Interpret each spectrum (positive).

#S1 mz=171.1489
strong (>30%): 72.0451 [C3H6NO+ (loss of C6H13N)] 89.0714 [C3H9N2O+ (loss of C6H10)] 171.1487 [C9H19N2O+ (precursor)]
medium (5-30%): 55.0551 [C4H7+ (loss of C5H12N2O)] 60.0659 69.0708 [C5H9+ (loss of C4H10N2O)] 73.9623 83.0861 [C6H11+ (loss of C3H8N2O)] 86.9051 97.0656 [C6H9O+ (loss of C3H10N2)] 130.0432 143.9199
Assignment: Ion C9H19N2O+, likely [M+H]+ of C9H18N2O; structure open. RT = 811 s.
Chance of each structure for C9H18N2O [M+H]+: 3-Cyclohexyl-1,1-dimethylurea, CN(C)C(=O)NC1CCCCC1 (0.27); other (0.73)

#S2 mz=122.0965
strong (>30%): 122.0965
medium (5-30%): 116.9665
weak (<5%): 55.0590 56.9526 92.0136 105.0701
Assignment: The ion is C8H12N+. A better scan would help confirm this. RT = 812 s

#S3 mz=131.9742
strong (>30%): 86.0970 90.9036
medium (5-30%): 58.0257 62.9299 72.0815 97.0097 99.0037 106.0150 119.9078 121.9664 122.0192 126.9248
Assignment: Reads as inorganic or metal-containing ion. A better scan would help confirm this. RT = 814 s

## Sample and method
Instrument: Q Exactive
Method: iterative inclusion list acquisition
Material: sewage sludge
Title: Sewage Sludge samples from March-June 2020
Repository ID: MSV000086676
